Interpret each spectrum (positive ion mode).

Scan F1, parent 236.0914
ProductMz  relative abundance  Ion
149.0232  9999  C8H5O3+ (loss of C4H9NO)
88.0756  5185  C4H10NO+
218.0809  5131  C12H12NO3+ (loss of H2O)
190.1590  863
174.0542  473  C10H8NO2+ (loss of C2H6O2)
177.0545  381
133.0281  371
70.0651  264
183.0596  226
120.0808  203
Tentatively 2-(morpholine-4-carbonyl)benzoic acid, O=C(O)c1ccccc1C(=O)N1CCOCC1 (C12H13NO4, [M+H]+). Likely class: Oxazinanes. tR 4.5 min.
Ranked candidates for C12H13NO4 [M+H]+: 68% 2-(morpholine-4-carbonyl)benzoic acid, O=C(O)c1ccccc1C(=O)N1CCOCC1; 32% other

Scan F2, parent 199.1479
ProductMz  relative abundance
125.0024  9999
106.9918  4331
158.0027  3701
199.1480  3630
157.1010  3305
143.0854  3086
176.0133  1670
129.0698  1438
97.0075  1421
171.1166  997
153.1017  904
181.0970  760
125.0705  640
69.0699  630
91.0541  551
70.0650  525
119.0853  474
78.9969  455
The ion is C15H19+. A better scan would help confirm this. Much of the strong signal is not assigned to this ion. tR 4.8 min.

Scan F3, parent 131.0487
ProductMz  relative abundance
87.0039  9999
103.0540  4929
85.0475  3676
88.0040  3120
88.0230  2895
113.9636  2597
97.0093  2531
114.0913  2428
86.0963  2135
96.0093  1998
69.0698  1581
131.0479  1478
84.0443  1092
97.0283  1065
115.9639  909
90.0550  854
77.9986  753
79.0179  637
Neutral losses: CO to 103.0540. Small ions: 103.0540 C8H7+, 79.0179 C5H3O+, 69.0698 C5H9+. Formula: undetermined. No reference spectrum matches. tR 4.4 min.

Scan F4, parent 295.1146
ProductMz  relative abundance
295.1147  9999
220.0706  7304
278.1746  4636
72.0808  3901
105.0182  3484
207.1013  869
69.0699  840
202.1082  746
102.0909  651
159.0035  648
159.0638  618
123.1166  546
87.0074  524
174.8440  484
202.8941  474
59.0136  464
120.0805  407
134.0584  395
Small ions: 123.1166 C9H15+, 120.0805 C8H10N+, 105.0182 C3H5O4+, 102.0909 C5H12NO+, 87.0074 C3H3O3+, 72.0808 C4H10N+, 69.0699 C5H9+. Formula: undetermined. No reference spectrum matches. tR 4.3 min.

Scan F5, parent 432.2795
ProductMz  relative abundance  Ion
89.0596  9999  C4H9O2+
133.0857  5678  C6H13O3+
199.1477  2514  C15H19+
217.1583  1504  C15H21O+
157.1012  1017  C12H13+
177.1127  736  C8H17O4+
129.0694  695  C10H9+
143.0853  600  C11H11+
171.1166  520  C13H15+
159.1167  431  C12H15+
87.0438  409  C4H7O2+
95.0855  402  C7H11+
85.0280  352
161.0597  271
105.0693  263
[M+NH4]+ of C18H38O10, probably Nonaethylene glycol, OCCOCCOCCOCCOCCOCCOCCOCCOCCO. Likely class: Organooxygen compounds. tR 4.2 min.
Ranked candidates for C18H38O10 [M+NH4]+: 82% Nonaethylene glycol, OCCOCCOCCOCCOCCOCCOCCOCCOCCO; 18% other

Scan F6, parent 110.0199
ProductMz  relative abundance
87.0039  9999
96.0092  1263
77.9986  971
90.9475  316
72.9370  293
Reads as magnesium adduct ion (MgC2H4N3O+). tR 4.3 min.

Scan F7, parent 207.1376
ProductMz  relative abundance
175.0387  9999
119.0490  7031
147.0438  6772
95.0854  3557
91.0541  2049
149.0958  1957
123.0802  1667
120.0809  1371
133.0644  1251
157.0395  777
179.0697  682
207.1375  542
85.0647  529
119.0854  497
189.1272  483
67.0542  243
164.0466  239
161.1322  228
Small ions: 149.0958 C10H13O+, 123.0802 C8H11O+, 95.0854 C7H11+, 91.0541 C7H7+, 85.0647 C5H9O+. Often a marker: 91.0541 (benzyl or tropylium); isomers are possible. Formula: undetermined. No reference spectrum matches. tR 4.2 min.

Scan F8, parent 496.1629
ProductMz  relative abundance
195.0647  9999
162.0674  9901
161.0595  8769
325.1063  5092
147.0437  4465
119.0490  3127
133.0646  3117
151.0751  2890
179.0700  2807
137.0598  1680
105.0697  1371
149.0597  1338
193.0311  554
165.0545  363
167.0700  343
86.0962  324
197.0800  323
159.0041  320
Ranked ion formulas (unconfirmed): C23H30NO9S+ (score 0.79, explains 94%). Under C23H30NO9S+: assigned ions: 325.1063 C19H17O5+, 195.0647 C10H11O4+, 193.0311 C10H9O2S+, 179.0700 C10H11O3+, 161.0595 C10H9O2+, 151.0751 C9H11O2+, 149.0597 C9H9O2+, 147.0437 C9H7O2+, 137.0598 C8H9O2+, 133.0646 C9H9O+, 119.0490 C8H7O+, 105.0697 C8H9+. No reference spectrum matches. tR 4.9 min.

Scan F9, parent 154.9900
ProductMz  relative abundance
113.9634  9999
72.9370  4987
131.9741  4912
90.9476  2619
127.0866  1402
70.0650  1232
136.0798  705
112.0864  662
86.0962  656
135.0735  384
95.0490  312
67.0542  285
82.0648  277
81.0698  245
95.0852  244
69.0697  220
Reads as iron adduct ion (FeC4H7N2O+). tR 4.1 min.

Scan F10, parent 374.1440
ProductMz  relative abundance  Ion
91.0541  9999  C7H7+
85.0283  5844  C4H5O2+
127.0388  5122  C6H7O3+
105.0181  4094  C3H5O4+
109.0283  2073  C6H5O2+
145.0493  1971  C6H9O4+
97.0283  1938  C5H5O2+
87.0076  1521  C3H3O3+
159.0286  1439  C6H7O5+
99.0440  1063  C5H7O2+
69.0334  1000  C4H5O+
231.0495  781  C9H11O7+
81.0334  713  C5H5O+
189.0388  380
147.0286  373
108.0442  363
73.0283  280
145.0643  262
[M+NH4]+ of C16H20O9; a weak lead is O=C(O)CC(=O)OCC1OC(OCc2ccccc2)C(O)C(O)C1O or something close to it. Likely class: Organooxygen compounds. tR 4.9 min.
Ranked candidates for C16H20O9 [M+NH4]+: 56% O=C(O)CC(=O)OCC1OC(OCc2ccccc2)C(O)C(O)C1O; 44% other

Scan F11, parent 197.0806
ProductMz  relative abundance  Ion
155.0700  9999  C8H11O3+ (loss of C2H2O)
140.0465  5595  C7H8O3+•
197.0802  1286  precursor
123.0441  723  C7H7O2+ (loss of C3H6O2)
72.0807  570
70.0651  468
169.1335  353
173.0808  294
[M+H]+ of C10H12O4; a weak lead is 3',5'-Dimethoxy-4'-hydroxyacetophenone, COc1cc(C(C)=O)cc(OC)c1O or something close to it. Likely class: Organooxygen compounds. tR 4.5 min.
Ranked candidates for C10H12O4 [M+H]+: 28% 3',5'-Dimethoxy-4'-hydroxyacetophenone, COc1cc(C(C)=O)cc(OC)c1O; 3% 1-(3-hydroxy-4,5-dimethoxyphenyl)ethanone, COc1cc(C(C)=O)cc(O)c1OC; 69% other

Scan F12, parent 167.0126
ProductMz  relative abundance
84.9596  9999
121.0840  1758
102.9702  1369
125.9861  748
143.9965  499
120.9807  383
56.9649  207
Likely inorganic or metal-containing ion. tR 4.6 min.

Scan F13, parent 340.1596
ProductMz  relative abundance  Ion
207.0649  9999  C11H11O4+
175.0387  6913  C10H7O3+
147.0438  2140  C9H7O2+
148.0472  1218
119.0490  778  C8H7O+
105.0180  527  C3H5O4+
85.0283  520  C4H5O2+
127.0388  464  C6H7O3+
145.0492  214
Tentative composition C13H26NO9+. tR 4.4 min.

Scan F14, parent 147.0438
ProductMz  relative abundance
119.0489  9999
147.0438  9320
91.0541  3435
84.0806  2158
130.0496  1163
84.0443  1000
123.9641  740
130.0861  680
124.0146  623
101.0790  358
Neutral losses: CO to 119.0489. Small ions: 91.0541 C7H7+, 84.0806 C5H10N+, 84.0443 C4H6NO+. Often a marker: 91.0541 (benzyl or tropylium), 84.0806 (lysine or pipecolate immonium); isomers are possible. Formula: undetermined. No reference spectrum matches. tR 4.4 min.

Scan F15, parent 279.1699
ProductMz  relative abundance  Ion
86.0963  9999  C5H12N+
120.0807  1108  C8H10N+
166.0861  1053  C9H12NO2+
[M+H]+ of C15H22N2O3; a weak lead is H-Leu-Phe-OH, CC(C)CC(N)C(=O)NC(Cc1ccccc1)C(=O)O or something close to it. Likely class: Carboxylic acids and derivatives. tR 4.5 min.
Ranked candidates for C15H22N2O3 [M+H]+: 53% H-Leu-Phe-OH, CC(C)CC(N)C(=O)NC(Cc1ccccc1)C(=O)O; 6% H-Ile-Phe, CCC(C)C(N)C(=O)NC(Cc1ccccc1)C(=O)O; 41% other

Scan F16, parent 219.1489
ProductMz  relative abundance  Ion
161.1322  9999  C12H17+ (loss of CH2N2O)
131.0490  8344  C9H7O+ (loss of C4H12N2)
202.1223  5834  C13H16NO+ (loss of NH3)
105.0697  2417  C8H9+
159.1166  1827  C12H15+ (loss of CH4N2O)
72.0807  1405  C4H10N+
145.1010  1257  C11H13+ (loss of C2H6N2O)
95.0854  1243  C7H11+
201.1633  1235
119.0854  980  C9H11+
81.0698  975  C6H9+
219.1490  958  precursor
131.0852  689  C10H11+ (loss of C3H8N2O)
133.1009  599  C10H13+ (loss of C3H6N2O)
147.1164  571  C11H15+ (loss of C2H4N2O)
107.0854  560  C8H11+
173.1324  499
160.0390  496
[M+H]+ of C13H18N2O; a weak lead is Cinnamoyl putrescin, NCCCCNC(=O)C=Cc1ccccc1 or something close to it. Likely class: Cinnamic acids and derivatives. tR 4.6 min.
Ranked candidates for C13H18N2O [M+H]+: 48% Cinnamoyl putrescin, NCCCCNC(=O)C=Cc1ccccc1; 52% other

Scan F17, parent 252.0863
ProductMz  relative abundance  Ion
120.0806  9999  C8H10N+ phenylalanine immonium
206.0808  5956  C11H12NO3+ (loss of CH2O2)
188.0703  4882  C11H10NO2+ (loss of CH2O2 + H2O)
146.0598  1642  C9H8NO+
118.0649  400  C8H8N+
166.0860  380
192.0650  234
[M+H]+ of C12H13NO5, probably n-carboxyacetyl-d-phenylalanine, O=C(O)CC(=O)NC(Cc1ccccc1)C(=O)O. Likely class: Carboxylic acids and derivatives. tR 4.8 min.
Ranked candidates for C12H13NO5 [M+H]+: 75% n-carboxyacetyl-d-phenylalanine, O=C(O)CC(=O)NC(Cc1ccccc1)C(=O)O; 25% other

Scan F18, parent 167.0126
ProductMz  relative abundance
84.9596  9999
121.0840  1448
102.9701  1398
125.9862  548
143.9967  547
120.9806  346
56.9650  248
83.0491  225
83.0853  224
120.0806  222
Likely inorganic or metal-containing ion. tR 4.1 min.

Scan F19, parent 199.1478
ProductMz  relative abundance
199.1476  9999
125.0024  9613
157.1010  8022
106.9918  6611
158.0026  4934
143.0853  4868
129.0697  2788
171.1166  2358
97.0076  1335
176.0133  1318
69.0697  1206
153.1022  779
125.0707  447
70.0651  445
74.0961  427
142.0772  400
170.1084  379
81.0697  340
The ion is C15H19+. A better scan would help confirm this. tR 4.2 min.

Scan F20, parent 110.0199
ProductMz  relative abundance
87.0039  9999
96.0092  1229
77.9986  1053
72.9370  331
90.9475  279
Reads as magnesium adduct ion (MgC2H4N3O+). tR 4.7 min.

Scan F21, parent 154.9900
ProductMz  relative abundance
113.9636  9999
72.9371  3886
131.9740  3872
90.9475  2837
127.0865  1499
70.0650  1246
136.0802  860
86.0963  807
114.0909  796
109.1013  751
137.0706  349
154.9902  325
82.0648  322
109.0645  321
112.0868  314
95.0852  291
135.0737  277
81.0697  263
Reads as iron adduct ion (FeC4H7N2O+). tR 4.8 min.

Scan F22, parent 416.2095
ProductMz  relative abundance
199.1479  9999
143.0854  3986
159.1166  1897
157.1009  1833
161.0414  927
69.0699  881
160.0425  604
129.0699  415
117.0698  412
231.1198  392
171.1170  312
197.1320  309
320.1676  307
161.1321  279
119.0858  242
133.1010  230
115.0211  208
Ranked ion formulas (unconfirmed): C20H34NO6S+ (score 0.86, explains 94%). Under C20H34NO6S+: fragment formulas: 199.1479 C15H19+, 161.0414 C10H9S+, 160.0425 C6H10NO2S+, 159.1166 C12H15+, 157.1009 C12H13+, 143.0854 C11H11+, 129.0699 C10H9+, 117.0698 C9H9+, 69.0699 C5H9+. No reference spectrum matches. tR 4.8 min.

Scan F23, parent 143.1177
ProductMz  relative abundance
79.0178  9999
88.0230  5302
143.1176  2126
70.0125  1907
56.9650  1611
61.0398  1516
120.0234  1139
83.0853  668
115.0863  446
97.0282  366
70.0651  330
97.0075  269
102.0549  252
The ion is C7H15N2O+. A better scan would help confirm this. Much of the strong signal is not assigned to this ion. tR 4.7 min.

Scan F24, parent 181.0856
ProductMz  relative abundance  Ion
181.0853  9999  precursor
163.0386  8857
121.0646  3003  C8H9O+ (loss of C2H4O2)
166.0622  1695  C9H10O3+•
93.0698  1583  C7H9+ (loss of C3H4O3)
149.0594  1561  C9H9O2+ (loss of CH4O)
91.0541  1432  C7H7+ (loss of C3H6O3)
145.0282  1156
135.0438  964  C8H7O2+ (loss of C2H6O)
103.0541  812  C8H7+ (loss of C2H6O3)
56.9650  415
95.0491  377  C6H7O+ (loss of C4H6O2)
111.9687  265
140.0683  238
138.0674  237
117.0334  224
148.0519  223
89.0389  216
The ion is C10H13O3+. tR 4.3 min.
Ranked candidates for C10H14O4 [M+H-H2O]+: 8% 1-(4-hydroxy-3,5-dimethoxyphenyl)ethanol, COc1cc(C(C)O)cc(OC)c1O; 3% 4-(2-hydroxyethyl)-2,6-dimethoxyphenol, COc1cc(CCO)cc(OC)c1O; 89% other

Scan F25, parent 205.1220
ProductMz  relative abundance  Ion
205.1220  9999  precursor
119.0358  2356
190.0989  1703  C12H14O2+•
149.0960  1523  C10H13O+ (loss of C3H4O)
188.0708  1472
187.1116  1366  C13H15O+ (loss of H2O)
146.0593  897
177.1263  883  C12H17O+ (loss of CO)
109.0645  858  C7H9O+ (loss of C6H8O)
178.9860  855
56.9648  798
110.0305  697
83.0853  603  C6H11+
161.0952  587  C11H13O+ (loss of C2H4O)
81.0696  554  C6H9+
159.1164  540  C12H15+ (loss of CH2O2)
135.0804  536  C9H11O+ (loss of C4H6O)
128.0408  520
Tentative composition C13H17O2+. tR 4.6 min.

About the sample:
Organism: Nicotiana benthamiana
Mass spectrometer: Q Exactive
This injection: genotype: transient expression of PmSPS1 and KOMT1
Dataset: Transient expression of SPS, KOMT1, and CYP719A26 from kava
